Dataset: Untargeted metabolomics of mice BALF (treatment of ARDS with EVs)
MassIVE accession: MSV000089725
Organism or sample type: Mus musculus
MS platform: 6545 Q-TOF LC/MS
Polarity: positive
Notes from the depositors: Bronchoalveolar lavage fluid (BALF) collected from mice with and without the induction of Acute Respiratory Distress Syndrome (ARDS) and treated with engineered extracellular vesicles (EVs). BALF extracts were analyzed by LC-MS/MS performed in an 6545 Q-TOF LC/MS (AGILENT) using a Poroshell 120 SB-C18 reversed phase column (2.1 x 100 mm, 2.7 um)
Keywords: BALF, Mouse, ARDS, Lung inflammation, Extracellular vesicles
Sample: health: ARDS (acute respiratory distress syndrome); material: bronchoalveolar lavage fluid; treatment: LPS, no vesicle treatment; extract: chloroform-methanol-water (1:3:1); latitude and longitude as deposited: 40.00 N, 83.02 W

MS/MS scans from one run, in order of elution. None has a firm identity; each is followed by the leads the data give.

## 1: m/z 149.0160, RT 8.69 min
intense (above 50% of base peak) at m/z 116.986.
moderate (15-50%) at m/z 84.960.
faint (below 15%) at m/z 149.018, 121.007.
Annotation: Likely inorganic or metal-containing ion. Confidence 0.80.

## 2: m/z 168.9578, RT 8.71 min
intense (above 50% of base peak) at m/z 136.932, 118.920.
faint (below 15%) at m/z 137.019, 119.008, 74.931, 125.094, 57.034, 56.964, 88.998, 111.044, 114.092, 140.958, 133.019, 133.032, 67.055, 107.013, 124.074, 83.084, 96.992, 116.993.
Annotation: Likely inorganic or metal-containing ion. Confidence 0.80.

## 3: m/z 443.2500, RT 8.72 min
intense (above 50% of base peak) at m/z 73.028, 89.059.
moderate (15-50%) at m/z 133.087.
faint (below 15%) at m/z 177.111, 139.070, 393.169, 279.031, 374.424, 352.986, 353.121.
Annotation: C19H39O11+; most likely C19H38O11 as [M+H]+. No structure assigned. Confidence 0.74.
Peaks: 177.111: C8H17O4+; 133.087: C6H13O3+; 89.059: C4H9O2+; 73.028: C3H5O2+
Chance of each structure for C19H38O11 [M+H]+: O=COCCOCCOCCOCCOCCOCCOCCOCCOCCO (in silico): 0.17; O=C(O)CCOCCOCCOCCOCCOCCOCCOCCOCCO: 0.05; other: 0.78

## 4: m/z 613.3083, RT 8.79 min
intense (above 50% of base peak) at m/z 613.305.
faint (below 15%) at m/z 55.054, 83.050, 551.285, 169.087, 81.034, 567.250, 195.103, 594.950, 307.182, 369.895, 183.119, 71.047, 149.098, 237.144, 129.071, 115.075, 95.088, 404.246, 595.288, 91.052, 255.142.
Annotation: Unknown.

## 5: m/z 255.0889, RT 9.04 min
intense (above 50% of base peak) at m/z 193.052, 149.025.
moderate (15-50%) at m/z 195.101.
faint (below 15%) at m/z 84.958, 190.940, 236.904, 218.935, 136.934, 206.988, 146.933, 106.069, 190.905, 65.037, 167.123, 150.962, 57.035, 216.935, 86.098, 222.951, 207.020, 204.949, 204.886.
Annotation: Tentative composition C12H15O6+. A better scan would help confirm this. Much of the strong signal is not assigned to this ion.

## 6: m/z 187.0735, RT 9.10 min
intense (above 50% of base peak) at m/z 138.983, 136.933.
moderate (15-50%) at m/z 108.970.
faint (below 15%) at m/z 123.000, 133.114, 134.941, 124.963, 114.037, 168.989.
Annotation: Tentative composition C10H12NaO2+. Another ion of the same compound would help confirm this. Much of the strong signal is not assigned to this ion.

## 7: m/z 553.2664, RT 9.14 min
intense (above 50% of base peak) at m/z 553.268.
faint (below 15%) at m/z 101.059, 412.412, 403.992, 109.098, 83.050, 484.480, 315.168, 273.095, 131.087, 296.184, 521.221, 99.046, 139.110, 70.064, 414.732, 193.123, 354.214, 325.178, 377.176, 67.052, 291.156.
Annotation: Unknown.

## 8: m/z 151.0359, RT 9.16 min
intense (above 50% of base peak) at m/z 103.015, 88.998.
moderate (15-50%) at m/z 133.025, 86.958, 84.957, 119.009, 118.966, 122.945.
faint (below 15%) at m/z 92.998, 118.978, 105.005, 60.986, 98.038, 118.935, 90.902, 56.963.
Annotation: Mass differences fit H2O to 133.025, CH4O to 119.009.
